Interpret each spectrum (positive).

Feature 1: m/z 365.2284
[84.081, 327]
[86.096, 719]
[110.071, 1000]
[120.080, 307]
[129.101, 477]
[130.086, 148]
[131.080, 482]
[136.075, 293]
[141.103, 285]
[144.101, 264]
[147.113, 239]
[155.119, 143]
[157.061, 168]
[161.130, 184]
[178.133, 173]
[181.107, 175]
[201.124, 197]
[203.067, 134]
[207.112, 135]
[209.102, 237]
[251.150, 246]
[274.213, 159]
Low-mass fragments fit 141.103 C7H13N2O+, 130.086 C6H12NO2+, 120.080 C8H10N+, 86.096 C5H12N+, 84.081 C5H10N+. Possible markers: 120.080 (phenylalanine immonium), 86.096 (leucine or isoleucine immonium), 84.081 (lysine or pipecolate immonium). Observed at 173 s.

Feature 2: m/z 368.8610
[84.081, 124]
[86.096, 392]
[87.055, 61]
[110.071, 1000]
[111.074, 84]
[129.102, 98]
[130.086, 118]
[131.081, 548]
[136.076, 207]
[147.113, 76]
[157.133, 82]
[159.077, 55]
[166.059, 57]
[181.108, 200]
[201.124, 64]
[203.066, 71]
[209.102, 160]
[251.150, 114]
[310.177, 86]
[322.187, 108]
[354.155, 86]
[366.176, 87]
Low-mass fragments fit 147.113 C6H15N2O2+, 136.076 C8H10NO+, 131.081 C5H11N2O2+, 129.102 C6H13N2O+, 110.071 C5H8N3+, 87.055 C3H7N2O+, 86.096 C5H12N+, 84.081 C5H10N+. Possible markers: 136.076 (tyrosine immonium), 110.071 (histidine immonium), 86.096 (leucine or isoleucine immonium). Observed at 174 s.

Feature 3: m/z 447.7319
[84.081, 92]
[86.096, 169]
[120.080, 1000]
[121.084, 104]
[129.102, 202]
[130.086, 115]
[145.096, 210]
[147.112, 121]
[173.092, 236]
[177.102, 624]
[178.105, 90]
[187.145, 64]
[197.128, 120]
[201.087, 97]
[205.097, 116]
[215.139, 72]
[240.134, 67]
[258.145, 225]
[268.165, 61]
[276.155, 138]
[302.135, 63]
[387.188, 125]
Low-mass fragments fit 173.092 C7H13N2O3+, 147.112 C6H15N2O2+, 145.096 C6H13N2O2+, 120.080 C8H10N+, 86.096 C5H12N+, 84.081 C5H10N+. Possible markers: 120.080 (phenylalanine immonium), 86.096 (leucine or isoleucine immonium). Observed at 174 s.

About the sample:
Species: Acinonyx jubatus
Instrument: maXis
Health: healthy
Material: feces
Treatment: pre-transition diet
Project: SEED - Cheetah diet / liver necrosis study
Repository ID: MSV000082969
